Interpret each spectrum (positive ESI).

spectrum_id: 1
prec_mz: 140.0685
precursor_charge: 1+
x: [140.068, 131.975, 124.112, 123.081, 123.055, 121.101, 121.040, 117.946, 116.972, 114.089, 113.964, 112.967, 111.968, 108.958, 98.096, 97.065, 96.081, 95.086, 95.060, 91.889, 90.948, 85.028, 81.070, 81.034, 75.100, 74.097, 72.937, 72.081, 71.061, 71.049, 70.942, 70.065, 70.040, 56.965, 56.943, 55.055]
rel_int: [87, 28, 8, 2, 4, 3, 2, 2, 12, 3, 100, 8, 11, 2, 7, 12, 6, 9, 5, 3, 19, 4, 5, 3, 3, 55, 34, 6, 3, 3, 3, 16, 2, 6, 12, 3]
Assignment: Low-mass fragments fit 72.081 C4H10N+, 70.065 C4H8N+. Commonly read as 70.065 (proline immonium), though other structures fit. RT = 268 s

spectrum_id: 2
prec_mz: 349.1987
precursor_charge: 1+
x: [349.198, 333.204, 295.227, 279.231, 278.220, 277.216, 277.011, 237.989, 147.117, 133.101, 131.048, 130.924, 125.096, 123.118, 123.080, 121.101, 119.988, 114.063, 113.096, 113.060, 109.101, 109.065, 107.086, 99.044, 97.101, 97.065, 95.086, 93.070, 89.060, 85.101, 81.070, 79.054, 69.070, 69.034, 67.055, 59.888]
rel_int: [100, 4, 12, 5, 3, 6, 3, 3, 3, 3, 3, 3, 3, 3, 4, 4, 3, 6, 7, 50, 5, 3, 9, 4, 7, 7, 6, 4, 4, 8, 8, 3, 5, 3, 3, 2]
ann: ["precursor", null, null, null, null, null, null, null, "C11H15+", "C10H13+", "C9H7O+", null, "C8H13O+", "C9H15+", "C8H11O+", "C9H13+", null, null, "C7H13O+", "C6H9O2+", "C8H13+", "C7H9O+", "C8H11+", "C5H7O2+", "C7H13+", "C6H9O+", "C7H11+", "C7H9+", null, "C6H13+", "C6H9+", "C6H7+", "C5H9+", "C4H5O+", "C5H7+", null]
Assignment: C18H30NaO5+; most likely C18H30O5 as [M+Na]+. No structure assigned. This scan alone may not settle the call. Confidence 0.80. RT = 269 s

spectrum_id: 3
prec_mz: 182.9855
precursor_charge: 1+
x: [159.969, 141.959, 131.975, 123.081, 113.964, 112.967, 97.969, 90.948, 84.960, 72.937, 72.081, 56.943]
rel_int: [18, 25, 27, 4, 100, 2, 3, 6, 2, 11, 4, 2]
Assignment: Likely inorganic or metal-containing ion. Confidence 0.80. RT = 269 s

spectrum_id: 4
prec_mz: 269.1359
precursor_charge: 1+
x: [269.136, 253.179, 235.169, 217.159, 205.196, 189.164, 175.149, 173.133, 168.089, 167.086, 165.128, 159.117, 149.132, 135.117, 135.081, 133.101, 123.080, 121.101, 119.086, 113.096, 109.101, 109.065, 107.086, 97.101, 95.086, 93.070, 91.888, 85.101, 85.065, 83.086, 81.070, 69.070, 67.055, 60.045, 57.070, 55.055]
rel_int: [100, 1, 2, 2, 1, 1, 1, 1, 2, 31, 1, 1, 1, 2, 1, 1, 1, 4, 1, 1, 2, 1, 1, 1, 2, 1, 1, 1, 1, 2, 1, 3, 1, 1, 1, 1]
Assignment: Best ion formula, uncertain: C12H22NaO5+. RT = 269 s

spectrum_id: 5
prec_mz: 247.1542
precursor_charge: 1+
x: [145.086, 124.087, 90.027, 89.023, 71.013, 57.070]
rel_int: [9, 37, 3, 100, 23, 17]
ann: ["C7H13O3+ loss of C5H10O2", null, null, "C3H5O3+ loss of C9H18O2", "C3H3O2+ loss of C9H20O3", "C4H9+ loss of C8H14O5"]
Assignment: Tentatively dibutyl (s)-malate, CCCCOC(=O)CC(O)C(=O)OCCCC (C12H22O5, [M+H]+). Confidence 0.67. RT = 270 s.
Chance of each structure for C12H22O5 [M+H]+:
- dibutyl (s)-malate, CCCCOC(=O)CC(O)C(=O)OCCCC (67%)
- other (33%)

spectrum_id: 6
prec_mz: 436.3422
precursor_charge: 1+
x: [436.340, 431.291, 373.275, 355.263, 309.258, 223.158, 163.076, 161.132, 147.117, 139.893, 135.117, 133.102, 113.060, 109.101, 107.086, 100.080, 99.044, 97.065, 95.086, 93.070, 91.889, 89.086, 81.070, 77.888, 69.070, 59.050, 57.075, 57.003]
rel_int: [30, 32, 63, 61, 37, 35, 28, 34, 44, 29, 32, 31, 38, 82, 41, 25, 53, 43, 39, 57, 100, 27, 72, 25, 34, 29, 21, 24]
ann: ["precursor", null, "C24H37O3+ loss of C2H9NO", "C24H35O2+ loss of C2H11NO2", "C23H33+ loss of C3H13NO4", null, "C10H11O2+", "C12H17+", "C11H15+", null, "C10H15+", "C10H13+", "C6H9O2+", "C8H13+", "C8H11+", null, "C5H7O2+", "C6H9O+", "C7H11+", "C7H9+", null, null, "C6H9+", null, "C5H9+", "C3H7O+", null, null]
Assignment: Best ion formula, uncertain: C26H46NO4+. Confidence 0.86. RT = 270 s.
Chance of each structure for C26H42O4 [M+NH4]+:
- Maxacalcitol, C=C1C(=CC=C2CCCC3(C)C2CCC3C(C)OCCC(C)(C)O)CC(O)CC1O (30%)
- C=C1C(=CC=C2CCCC3(C)C2CCC3C(C)COCC(C)(C)O)CC(O)CC1O (5%)
- other (65%)

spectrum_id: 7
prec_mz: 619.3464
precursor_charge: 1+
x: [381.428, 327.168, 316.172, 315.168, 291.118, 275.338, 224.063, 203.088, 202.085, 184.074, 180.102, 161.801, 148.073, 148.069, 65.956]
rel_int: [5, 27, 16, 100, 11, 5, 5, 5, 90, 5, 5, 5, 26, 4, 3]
ann: [null, "C17H24N2NaO3+", null, null, "C12H18N3NaO4+•", null, null, null, "C10H13NNaO2+", null, "C10H14NO2+", null, "C7H11NNaO+", null, null]
Assignment: Likely Stercobilinogen, CCC1C(=O)NC(Cc2[nH]c(Cc3[nH]c(CC4NC(=O)C(C)C4CC)c(C)c3CCC(=O)O)c(CCC(=O)O)c2C)C1C (C33H48N4O6, [M+Na]+). Confidence 0.75. RT = 271 s.
Chance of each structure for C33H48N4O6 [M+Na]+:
- Stercobilinogen, CCC1C(=O)NC(Cc2[nH]c(Cc3[nH]c(CC4NC(=O)C(C)C4CC)c(C)c3CCC(=O)O)c(CCC(=O)O)c2C)C1C (75%)
- other (25%)

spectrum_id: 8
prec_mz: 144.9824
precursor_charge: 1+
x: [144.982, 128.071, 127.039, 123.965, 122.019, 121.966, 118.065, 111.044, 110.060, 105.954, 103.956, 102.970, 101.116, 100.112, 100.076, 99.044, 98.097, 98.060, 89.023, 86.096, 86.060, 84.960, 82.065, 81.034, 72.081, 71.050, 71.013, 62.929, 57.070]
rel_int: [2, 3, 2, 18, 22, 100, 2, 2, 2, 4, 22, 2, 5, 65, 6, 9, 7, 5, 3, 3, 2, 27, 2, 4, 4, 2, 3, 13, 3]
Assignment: Likely inorganic or metal-containing ion. This scan alone may not settle the call. Confidence 0.78. RT = 272 s
